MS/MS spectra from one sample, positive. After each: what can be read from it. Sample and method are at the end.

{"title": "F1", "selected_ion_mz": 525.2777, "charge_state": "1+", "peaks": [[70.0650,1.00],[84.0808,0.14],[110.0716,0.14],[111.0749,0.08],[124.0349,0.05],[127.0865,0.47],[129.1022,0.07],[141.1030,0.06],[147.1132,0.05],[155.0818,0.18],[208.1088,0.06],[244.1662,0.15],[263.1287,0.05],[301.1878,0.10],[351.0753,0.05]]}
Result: Likely formula C22H36N8O7 ([M+H]+, ion C22H37N8O7+). Likely class: Polypeptides. Estimated probability 0.84. Retention 11.9 min. CE 50.
Fragment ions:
  263.1287 C16H15N4+
  244.1662 C11H22N3O3+
  208.1088 C10H14N3O2+
  155.0818 C7H11N2O2+
  147.1132 C6H15N2O2+
  141.1030 C7H13N2O+
  129.1022 C6H13N2O+
  127.0865 C6H11N2O+
  110.0716 C5H8N3+
  84.0808 C5H10N+
  70.0650 C4H8N+

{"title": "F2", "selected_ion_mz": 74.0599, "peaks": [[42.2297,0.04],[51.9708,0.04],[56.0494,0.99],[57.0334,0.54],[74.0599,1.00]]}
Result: Composition C3H8NO+; not identified further. Estimated probability 1.00. Retention 11.9 min. CE 50.
Fragment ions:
  74.0599 precursor
  57.0334 C3H5O+ (loss of NH3)
  56.0494 C3H6N+ (loss of H2O)
Structure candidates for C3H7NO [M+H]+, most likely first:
  0.08 Propanamide, CCC(N)=O
  0.08 2-aminoprop-2-en-1-ol, C=C(N)CO
  0.08 N-Methylacetamide, CNC(C)=O
  0.08 Aminoacetone, CC(=O)CN
  0.08 3-aminoprop-2-en-1-ol, NC=CCO
  0.60 something else

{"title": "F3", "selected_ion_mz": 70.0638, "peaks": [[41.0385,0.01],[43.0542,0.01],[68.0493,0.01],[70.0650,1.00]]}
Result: Best ion formula, uncertain: C4H8N+. Estimated probability 0.88. Retention 11.9 min. CE 50.
Fragment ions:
  70.0650 precursor
  43.0542 C3H7+ (loss of HCN)
  41.0385 C3H5+ (loss of CH3N)

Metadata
Organism: Escherichia coli
MS platform: Thermo Orbitrap Exploris 240
Time: 4 h
Strain: clinical isolate
Dose: 4x MIC
Material: culture supernatant
Study: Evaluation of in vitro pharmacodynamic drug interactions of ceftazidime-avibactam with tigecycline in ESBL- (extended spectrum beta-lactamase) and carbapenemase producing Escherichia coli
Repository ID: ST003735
